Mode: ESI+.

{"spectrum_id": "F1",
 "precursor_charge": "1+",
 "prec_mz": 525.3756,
 "data": {"57.0704": [7, "C4H9+"],"59.0496": [70, "C3H7O+"],"81.0314": [7, "C3H6NaO+"],"81.0704": [7, "C6H9+"],"89.0596": 12,"95.0851": [9, "C7H11+"],"107.0865": 7,"117.0909": [10, "C6H13O2+"],"142.0266": 9,"199.1691": [27, "C12H23O2+"],"215.0515": [8, "C7H12NaO6+"],"227.2006": [133, "C14H27O2+"],"266.3023": 7,"415.7783": 7,"453.3180": [31, "C24H46NaO6+ (C4H8O lost)"],"454.3186": 10,"506.8828": 10,"525.3771": [999, "C28H54NaO7+ (precursor)"]}}
ID: Tentatively CCCCCCCCCCCC(=O)OCCOCCOCCOCCOC(=O)CCCCCCC or a related isomer (C28H54O7, [M+Na]+). This ion alone may not settle the call. Eluted at 529 s.

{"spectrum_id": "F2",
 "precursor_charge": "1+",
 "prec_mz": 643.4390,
 "data": {"57.0702": [36, "C4H9+"],"59.0496": [22, "C3H7O+"],"67.0547": [9, "C5H7+"],"69.0741": 9,"71.0860": [12, "C5H11+"],"81.0699": [11, "C6H9+"],"89.0597": [59, "C4H9O2+"],"95.0856": [36, "C7H11+"],"103.0393": [8, "C4H7O3+"],"105.0699": [11, "C8H9+"],"109.1017": [11, "C8H13+"],"202.0081": 9,"227.2004": [121, "C14H27O2+"],"255.2309": [44, "C16H31O2+"],"283.2650": 11,"359.1663": [15, "C15H28NaO8+"],"576.6396": 11,"643.4389": [999, "C33H64NaO10+ (precursor)"]}}
ID: Tentatively CCCCCCCCCCCCCCCCCC(=O)OCCOCCOCCOCCOCCOCCOCCC(=O)O or a related isomer (C33H64O10, [M+Na]+). This ion alone may not settle the call. Eluted at 530 s.

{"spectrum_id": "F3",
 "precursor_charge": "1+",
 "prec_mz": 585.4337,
 "data": {"57.0704": [24, "C4H9+"],"59.0497": [20, "C3H7O+"],"71.0859": [39, "C5H11+"],"73.0606": 16,"73.0647": [24, "C4H9O+"],"77.8816": 21,"89.0596": 143,"95.0858": [24, "C7H11+"],"117.0911": [24, "C6H13O2+"],"119.0856": [19, "C9H11+"],"223.0013": 24,"227.2003": [34, "C14H27O2+"],"283.2633": [26, "C18H35O2+"],"580.2329": 23,"585.4344": [999, "C33H61O8+ (precursor)"]}}
ID: Best ion formula, uncertain: C33H61O8+. This ion alone may not settle the call. Eluted at 533 s.

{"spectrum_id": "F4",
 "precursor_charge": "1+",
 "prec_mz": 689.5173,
 "data": {"55.0545": 8,"57.0703": [27, "C4H9+"],"59.0495": [78, "C3H7O+"],"67.0545": [23, "C5H7+"],"71.0859": [21, "C5H11+"],"81.0312": 7,"81.0702": [48, "C6H9+"],"83.0856": [24, "C6H11+"],"85.1012": 6,"89.0597": 32,"93.0695": 8,"95.0854": [40, "C7H11+"],"97.1012": 10,"103.0752": 7,"105.0696": 9,"107.0857": 8,"109.1012": [25, "C8H13+"],"117.0907": 8,"121.1018": [21, "C9H13+"],"123.1169": 7,"133.0855": 12,"135.1166": [11, "C10H15+"],"147.1169": 8,"149.1321": 8,"173.1536": 7,"195.0029": 13,"227.2006": [275, "C14H27O2+"],"228.2041": 43,"279.2341": 7,"309.2603": 9,"344.0051": 7,"355.2635": [33, "C24H35O2+"],"357.2797": [34, "C24H37O2+"],"371.3689": 10,"447.3475": 8,"689.5186": [999, "C36H74NaO10+ (precursor)"]}}
ID: Tentatively CCCCCCCCCCCCOCC(C)OCC(C)OCC(C)OCC(C)OCC(C)OCC(C)OCCOCCOCCO or a related isomer (C36H74O10, [M+Na]+). Class: Organooxygen compounds. This ion alone may not settle the call. Eluted at 532 s.

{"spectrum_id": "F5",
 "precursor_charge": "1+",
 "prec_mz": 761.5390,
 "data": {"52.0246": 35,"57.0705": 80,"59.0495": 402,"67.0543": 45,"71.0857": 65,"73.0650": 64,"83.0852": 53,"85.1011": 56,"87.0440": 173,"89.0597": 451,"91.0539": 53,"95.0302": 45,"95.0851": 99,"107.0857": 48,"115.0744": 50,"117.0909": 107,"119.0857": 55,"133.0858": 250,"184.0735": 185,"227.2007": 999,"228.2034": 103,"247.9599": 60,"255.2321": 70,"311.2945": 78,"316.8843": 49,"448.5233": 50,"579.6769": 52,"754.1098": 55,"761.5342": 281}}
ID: By mass alone: 119.0857 C9H11+, 117.0909 C6H13O2+, 95.0851 C7H11+, 91.0539 C7H7+, 89.0597 C4H9O2+, 87.0440 C4H7O2+, 85.1011 C6H13+, 83.0852 C6H11+, 73.0650 C4H9O+, 71.0857 C5H11+, 59.0495 C3H7O+, 57.0705 C4H9+. Eluted at 527 s.

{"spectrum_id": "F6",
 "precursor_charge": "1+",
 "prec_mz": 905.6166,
 "data": {"57.0704": [30, "C4H9+"],"59.0496": [21, "C3H7O+"],"64.0704": 18,"73.0650": [20, "C4H9O+"],"81.0701": [35, "C6H9+"],"87.0437": [25, "C4H7O2+"],"89.0600": [80, "C4H9O2+"],"91.0548": [17, "C7H7+"],"95.0855": [75, "C7H11+"],"133.0859": 37,"168.0160": 19,"198.9584": 17,"199.1691": [138, "C12H23O2+"],"200.1730": 97,"201.1756": 27,"227.2012": [149, "C14H27O2+"],"228.2045": 140,"229.2062": 67,"256.2327": 21,"269.1129": 20,"323.6513": 18,"353.2709": 23,"383.7793": 18,"427.2880": [18, "C20H43O9+"],"473.2805": 18,"548.9297": 18,"566.1644": 21,"581.2360": 22,"645.4601": 20,"905.6176": [999, "C46H90NaO15+ (precursor)"]}}
ID: Best ion formula, uncertain: C46H90NaO15+. Eluted at 528 s.
Possible structures for C46H90O15 [M+Na]+ (probability): CCCCCCCCCCCC(=O)OCCOCCOCCOCCOCCOCCOCCOCCOCCOCCOCCOCCOC(=O)CCCCCCCCC 52%; something else 48%

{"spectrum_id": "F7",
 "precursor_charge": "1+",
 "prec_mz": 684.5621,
 "data": {"57.0703": [256, "C4H9+"],"59.0496": 36,"69.0702": [42, "C5H9+"],"71.0858": [236, "C5H11+"],"73.0651": [89, "C4H9O+"],"83.0856": [53, "C6H11+"],"85.1012": [182, "C6H13+"],"87.0441": [78, "C4H7O2+"],"89.0597": 999,"97.1012": [75, "C7H13+"],"99.1168": 28,"107.0703": 21,"111.1166": 38,"117.0910": [77, "C6H13O2+"],"133.0859": 501,"177.1122": 134,"221.1382": 24,"227.2008": 30,"311.2935": 34,"312.2977": 32,"341.3407": 27,"447.3464": 52}}
ID: Tentatively CCCCCCCCCCCCCCCCCCOCCOCCOCCOCCOCCOCCOCCOCCOCCO or a related isomer (C36H74O10, [M+NH4]+). Eluted at 532 s.
Possible structures for C36H74O10 [M+NH4]+ (probability): CCCCCCCCCCCCCCCCCCOCCOCCOCCOCCOCCOCCOCCOCCOCCO 55%; something else 45%

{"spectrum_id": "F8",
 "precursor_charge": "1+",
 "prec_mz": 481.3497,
 "data": {"64.8984": 8,"67.9423": 9,"69.9216": 11,"85.0284": [41, "C4H5O2+"],"95.0846": [14, "C7H11+"],"105.9581": 9,"171.0262": [15, "C5H8NaO5+"],"199.1691": [21, "C12H23O2+"],"227.2010": [127, "C14H27O2+"],"406.4069": 11,"481.3496": [999, "C26H50NaO6+ (precursor)"]}}
ID: C26H50NaO6+; most likely C26H50O6 as [M+Na]+. No structure assigned. Class: Fatty Acyls. This ion alone may not settle the call. Eluted at 532 s.

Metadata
Species: Homo sapiens
Mass spectrometer: Q Exactive
Study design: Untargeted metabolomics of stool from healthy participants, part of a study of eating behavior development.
Sample: method: C18 RP-UHPLC, Q Exactive, positive mode; extract: ethanol-water (9:1); clinical group: healthy; material: stool
Project: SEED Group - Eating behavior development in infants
Tags: Metabolomics
